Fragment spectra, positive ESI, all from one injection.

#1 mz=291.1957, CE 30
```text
51.8989 [31]
81.0701 [48] (C6H9+)
86.0732 [31]
123.1172 [100] (C9H15+)
143.0940 [52]
195.1732 [34]
265.0190 [31]
```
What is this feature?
Best ion formula, uncertain: C18H27O3+. The spectrum may be mixed. It comes off at 4.5 min.
Structure candidates for C18H26O3 [M+H]+, most likely first: 0.20 2-(4-methoxycyclohexyl)-1-(4-methoxyphenyl)butan-1-one, CCC(C(=O)c1ccc(OC)cc1)C1CCC(OC)CC1 | 0.80 not listed

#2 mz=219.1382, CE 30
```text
54.5358 [17]
63.4105 [17]
63.5332 [15]
70.7997 [15]
71.0686 [16]
177.0907 [100] (C11H13O2+)
219.1385 [33] (precursor)
```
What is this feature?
The ion is C14H19O2+. A better scan would help confirm this. It comes off at 4.5 min.

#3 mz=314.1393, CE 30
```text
121.0649 [33] (C8H9O+)
129.0201 [13]
177.0369 [16]
177.0548 [100] (C10H9O3+)
197.1562 [12]
259.8116 [12]
```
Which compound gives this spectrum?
[M+H]+ of C18H19NO4; best candidate, uncertain: feruloyltyramine, COc1cc(C=CC(=O)NCCc2ccc(O)cc2)ccc1O. It comes off at 4.6 min.
Structure candidates for C18H19NO4 [M+H]+, most likely first: 0.53 feruloyltyramine, COc1cc(C=CC(=O)NCCc2ccc(O)cc2)ccc1O | 0.06 COc1ccc(C=CC(=O)NCCc2ccc(O)cc2)cc1O | 0.05 COc1cc(C=CC(=O)NCCc2cccc(O)c2)ccc1O | 0.36 not listed

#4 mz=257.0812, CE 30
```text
92.0012 [9]
137.0235 [92] (C7H5O3+)
147.0442 [55] (C9H7O2+)
257.0813 [100] (precursor)
```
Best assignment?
[M+H]+ of C15H12O4; a weak lead is isoliquiritigenin, O=C(C=Cc1ccc(O)cc1)c1ccc(O)cc1O or something close to it. It comes off at 4.6 min.
Structure candidates for C15H12O4 [M+H]+, most likely first: 0.36 isoliquiritigenin, O=C(C=Cc1ccc(O)cc1)c1ccc(O)cc1O | 0.07 Liquiritigenin, O=C1CC(c2ccc(O)cc2)Oc2cc(O)ccc21 | 0.57 not listed

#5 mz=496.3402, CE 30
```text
86.0969 [7] (C5H12N+)
111.4018 [4]
136.4678 [3]
165.3309 [4]
184.0734 [100] (C5H15NO4P+)
277.0532 [3]
```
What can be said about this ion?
The ion is C24H51NO7P+. Likely class: Glycerophospholipids. It comes off at 4.7 min.

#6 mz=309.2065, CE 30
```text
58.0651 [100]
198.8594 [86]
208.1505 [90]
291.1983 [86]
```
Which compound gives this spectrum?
Best ion formula, uncertain: C18H29O4+. A better scan would help confirm this. Some main peaks are unassigned, so the spectrum may be mixed. It comes off at 4.7 min.

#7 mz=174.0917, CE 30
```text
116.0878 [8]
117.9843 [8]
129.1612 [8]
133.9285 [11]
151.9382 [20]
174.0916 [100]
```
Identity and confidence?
Best ion formula, uncertain: C11H12NO+. It comes off at 4.7 min.

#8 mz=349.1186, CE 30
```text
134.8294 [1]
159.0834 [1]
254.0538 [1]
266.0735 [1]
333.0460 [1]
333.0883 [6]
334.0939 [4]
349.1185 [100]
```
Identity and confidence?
Best ion formula, uncertain: C20H17N2O4+. It comes off at 4.7 min.

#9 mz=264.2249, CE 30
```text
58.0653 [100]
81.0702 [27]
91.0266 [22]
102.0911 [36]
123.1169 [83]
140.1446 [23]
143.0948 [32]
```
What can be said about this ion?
By mass alone: 58.0653 C3H8N+. The spectrum may be mixed. It comes off at 4.7 min.

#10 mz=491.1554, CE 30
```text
54.9482 [23]
54.9519 [22]
56.0402 [19]
329.1026 [100] (C18H17O6+)
454.1892 [20]
```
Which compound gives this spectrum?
Best ion formula, uncertain: C24H27O11+. It comes off at 4.8 min.
Structure candidates for C24H26O11 [M+H]+, most likely first: 0.37 Lethedoside a, COc1cc(OC2OC(CO)C(O)C(O)C2O)c2c(=O)cc(-c3ccc(OC)c(OC)c3)oc2c1 | 0.06 Cladrastin 7-O-glucoside, COc1ccc(-c2coc3cc(OC4OC(CO)C(O)C(O)C4O)c(OC)cc3c2=O)cc1OC | 0.57 not listed

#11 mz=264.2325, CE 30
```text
58.0653 [11] (C3H8N+)
102.0915 [15] (C5H12NO+)
123.1169 [15] (C9H15+)
202.1075 [20]
219.1745 [100] (C15H23O+)
224.2073 [11]
245.1254 [13]
```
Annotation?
C17H30NO+; most likely C17H29NO as [M+H]+. No structure assigned. Likely class: Benzene and substituted derivatives. It comes off at 4.8 min.
Structure candidates for C17H29NO [M+H]+, most likely first: 0.17 CN(C)Cc1cc(C(C)(C)C)c(O)c(C(C)(C)C)c1 | 0.06 2,6-ditert-butyl-4-(ethylaminomethyl)phenol, CCNCc1cc(C(C)(C)C)c(O)c(C(C)(C)C)c1 | 0.77 not listed

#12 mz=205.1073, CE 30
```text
59.0492 [72] (C3H7O+)
87.0441 [47] (C4H7O2+)
101.0602 [30] (C5H9O2+)
114.9723 [29]
149.0236 [100]
```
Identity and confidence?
The ion is C9H17O5+. The spectrum may be mixed. It comes off at 4.8 min.

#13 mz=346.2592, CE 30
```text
102.0914 [77] (C5H12NO+)
123.1171 [100] (C9H15+)
126.0249 [70]
184.1348 [71]
202.1078 [83] (C9H16NO4+)
290.2181 [67]
```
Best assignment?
Best ion formula, uncertain: C18H36NO5+. It comes off at 4.8 min.

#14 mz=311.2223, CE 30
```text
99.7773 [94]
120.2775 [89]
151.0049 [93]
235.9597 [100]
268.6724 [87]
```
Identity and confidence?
The ion is C18H31O4+. Another ion of the same compound would help confirm this. Some main peaks are unassigned, so the spectrum may be mixed. It comes off at 4.8 min.

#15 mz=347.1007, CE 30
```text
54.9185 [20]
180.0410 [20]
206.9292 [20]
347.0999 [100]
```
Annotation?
Best ion formula, uncertain: C18H16N2NaO4+. Another ion of the same compound would help confirm this. The spectrum may be mixed. It comes off at 4.9 min.

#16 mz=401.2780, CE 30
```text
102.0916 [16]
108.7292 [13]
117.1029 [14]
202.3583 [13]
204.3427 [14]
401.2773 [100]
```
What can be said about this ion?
The ion is C22H38N2NaO3+. Another ion of the same compound would help confirm this. It comes off at 4.9 min.

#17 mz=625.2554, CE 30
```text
121.0652 [15] (C8H9O+)
175.0394 [8] (C10H7O3+)
201.0555 [11] (C12H9O3+)
293.0812 [22] (C18H13O4+)
307.0958 [38]
308.0681 [19] (C18H12O5+•)
325.1078 [76] (C19H17O5+)
326.1115 [7]
351.0867 [100] (C20H15O6+)
352.0911 [12]
```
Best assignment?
[M+H]+ of C36H36N2O8; probably Grossamide or its isomer, COc1cc(C2Oc3c(OC)cc(C=CC(=O)NCCc4ccc(O)cc4)cc3C2C(=O)NCCc2ccc(O)cc2)ccc1O or a near isomer. Likely class: 2-arylbenzofuran flavonoids. It comes off at 5.0 min.
Structure candidates for C36H36N2O8 [M+H]+, most likely first: 0.36 Grossamide or its isomer, COc1cc(C2Oc3c(OC)cc(C=CC(=O)NCCc4ccc(O)cc4)cc3C2C(=O)NCCc2ccc(O)cc2)ccc1O | 0.05 COc1cc(C=C(C(=O)NCCc2ccc(O)cc2)C(=Cc2ccc(O)c(OC)c2)C(=O)NCCc2ccc(O)cc2)ccc1O | 0.03 COc1cc(O)cc(C2Oc3c(OC)cc(C=CC(=O)NCCc4ccc(O)cc4)cc3C2C(=O)NCCc2ccc(O)cc2)c1 | 0.56 not listed

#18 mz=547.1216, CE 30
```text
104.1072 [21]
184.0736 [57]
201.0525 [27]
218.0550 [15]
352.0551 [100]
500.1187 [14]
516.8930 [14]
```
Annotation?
By mass alone: 104.1072 C5H14NO+. Possible markers: 104.1072 (choline). It comes off at 5.0 min.

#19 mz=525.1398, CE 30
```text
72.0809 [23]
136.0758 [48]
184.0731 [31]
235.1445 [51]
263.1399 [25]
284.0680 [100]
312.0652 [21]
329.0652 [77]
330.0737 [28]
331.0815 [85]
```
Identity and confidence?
By mass alone: 136.0758 C8H10NO+, 72.0809 C4H10N+. Possible markers: 136.0758 (tyrosine immonium). It comes off at 5.0 min.

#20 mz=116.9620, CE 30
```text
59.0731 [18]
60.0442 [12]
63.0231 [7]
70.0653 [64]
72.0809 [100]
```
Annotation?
No annotation. It comes off at 5.1 min.

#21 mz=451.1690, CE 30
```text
199.1514 [10]
294.0954 [18] (C18H16NOS+)
377.1328 [40] (C22H21N2O2S+)
451.1684 [100] (precursor)
```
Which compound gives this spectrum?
Best ion formula, uncertain: C25H27N2O4S+. It comes off at 5.1 min.

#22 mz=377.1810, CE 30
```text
58.8160 [9]
64.4364 [7]
68.7573 [9]
69.0335 [100] (C4H5O+)
82.3260 [8]
87.0442 [19] (C4H7O2+)
94.7929 [8]
101.0602 [12] (C5H9O2+)
115.3920 [7]
```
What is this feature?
C17H29O9+; most likely C17H28O9 as [M+H]+. No structure assigned. Likely class: Carboxylic acids and derivatives. It comes off at 5.2 min.
Structure candidates for C17H28O9 [M+H]+, most likely first: 0.15 COC(=O)CC(C)OC(=O)CC(C)OC(=O)CC(C)OC(=O)CC(C)O (in silico) | 0.03 COC(C)CC(=O)OC(C)CC(=O)OC(C)CC(=O)OC(C)CC(=O)O (in silico) | 0.82 not listed

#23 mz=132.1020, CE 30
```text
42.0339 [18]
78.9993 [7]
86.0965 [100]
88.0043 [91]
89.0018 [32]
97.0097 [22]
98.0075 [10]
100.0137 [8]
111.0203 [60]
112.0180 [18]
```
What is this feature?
[M+H]+ of C6H13NO2; a weak lead is Leucine, CC(C)CC(N)C(=O)O or something close to it. Some main peaks are unassigned, so the spectrum may be mixed. The spectrum may be mixed. It comes off at 5.2 min.

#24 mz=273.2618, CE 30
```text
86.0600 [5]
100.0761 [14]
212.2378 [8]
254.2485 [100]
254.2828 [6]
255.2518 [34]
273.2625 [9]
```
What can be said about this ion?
Best ion formula, uncertain: C16H34NO2+. The selected precursor is its M+1 isotope peak. It comes off at 5.2 min.

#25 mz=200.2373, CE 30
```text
57.0700 [25] (C4H9+)
71.0853 [14] (C5H11+)
74.0963 [14] (C4H12N+)
114.9719 [12]
154.0424 [26]
200.2373 [100] (precursor)
```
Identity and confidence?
Best ion formula, uncertain: C13H30N+. Likely class: Organonitrogen compounds. The spectrum may be mixed. It comes off at 5.3 min.

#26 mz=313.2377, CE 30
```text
71.0859 [85] (C5H11+)
81.0702 [37] (C6H9+)
99.0807 [57] (C6H11O+)
121.1021 [33] (C9H13+)
123.1164 [46] (C9H15+)
132.9485 [28]
135.1183 [32]
141.1276 [100] (C9H17O+)
277.2175 [44] (C18H29O2+)
308.8999 [39]
```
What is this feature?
Likely the lipid FA 18:2;O2 (C18H32O4, [M+H]+). It comes off at 5.3 min.

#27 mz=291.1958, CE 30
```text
57.0335 [30] (C3H5O+)
88.0757 [51]
106.0862 [42]
107.0894 [28]
108.0909 [28]
135.0801 [44] (C9H11O+)
151.0756 [73] (C9H11O2+)
207.1376 [40] (C13H19O2+)
272.2858 [100]
291.1963 [32] (precursor)
```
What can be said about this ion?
Best ion formula, uncertain: C18H27O3+. It comes off at 5.3 min.

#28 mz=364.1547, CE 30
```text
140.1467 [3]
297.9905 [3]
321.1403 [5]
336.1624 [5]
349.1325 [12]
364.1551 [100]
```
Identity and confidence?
Best ion formula, uncertain: C22H22NO4+. It comes off at 5.4 min.

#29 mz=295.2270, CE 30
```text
57.0701 [85] (C4H9+)
67.0546 [56] (C5H7+)
71.0857 [100] (C5H11+)
81.0702 [86] (C6H9+)
83.0856 [48] (C6H11+)
95.0859 [69] (C7H11+)
99.0805 [47] (C6H11O+)
109.1013 [40] (C8H13+)
256.0029 [45]
277.2184 [85]
```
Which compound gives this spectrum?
C18H31O3+; most likely C18H30O3 as [M+H]+. No structure assigned. It comes off at 5.4 min.

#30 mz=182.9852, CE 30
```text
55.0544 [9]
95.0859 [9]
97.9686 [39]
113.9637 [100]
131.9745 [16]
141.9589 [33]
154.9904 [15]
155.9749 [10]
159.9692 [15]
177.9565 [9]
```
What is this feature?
Reads as inorganic or metal-containing ion. It comes off at 5.4 min.

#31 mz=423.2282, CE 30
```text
121.8659 [7]
265.8560 [6]
271.1083 [93] (C15H15N2O3+)
272.1094 [9]
273.1258 [7]
298.0652 [7]
354.1580 [15] (C20H22N2O4+•)
405.2185 [10] (C25H29N2O3+)
423.2293 [100] (precursor)
```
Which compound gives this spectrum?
Best ion formula, uncertain: C25H31N2O4+. It comes off at 5.4 min.

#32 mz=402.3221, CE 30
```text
70.0650 [10] (C4H8N+)
85.1006 [10] (C6H13+)
88.0759 [33] (C4H10NO+)
99.0442 [9] (C5H7O2+)
115.0869 [11]
159.0513 [12]
159.0654 [60] (C7H11O4+)
270.2795 [100] (C17H36NO+)
271.2854 [12]
402.3211 [43] (precursor)
```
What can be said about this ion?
Best ion formula, uncertain: C22H44NO5+. It comes off at 5.5 min.
Structure candidates for C22H43NO5 [M+H]+, most likely first: 0.10 CCCCCCCCCCCCCN(CCO)CCOC(=O)CCCC(=O)O (in silico) | 0.90 not listed

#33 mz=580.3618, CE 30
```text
86.0966 [7] (C5H12N+)
184.0524 [3]
184.0736 [100] (C5H15NO4P+)
185.0778 [4]
```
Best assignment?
C28H55NO9P+; most likely C28H54NO9P as [M+H]+. No structure assigned. Likely class: Glycerophospholipids. It comes off at 5.5 min.

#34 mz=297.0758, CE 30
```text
57.0700 [9]
67.0544 [3] (C5H7+)
69.0699 [4]
71.0855 [7]
81.0700 [5]
85.1011 [3]
95.0857 [5]
256.0027 [3]
282.0526 [36] (C16H10O5+•)
297.0762 [100] (precursor)
```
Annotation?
Best ion formula, uncertain: C17H13O5+. A better scan would help confirm this. The spectrum may be mixed. It comes off at 5.6 min.

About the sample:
Instrument: Thermo Orbitrap Exploris 120
Sample metadata: strain: isolate CR2; material: sterilized milk culture; group: thermophile; method: positive ion mode; treatment: thermophilic isolate inoculated, 55 C for 48 hours; chromatography: Reversed phase; ACQUITY UPLC HSS T3 (150 x 2.1mm,1.8um)
Dataset: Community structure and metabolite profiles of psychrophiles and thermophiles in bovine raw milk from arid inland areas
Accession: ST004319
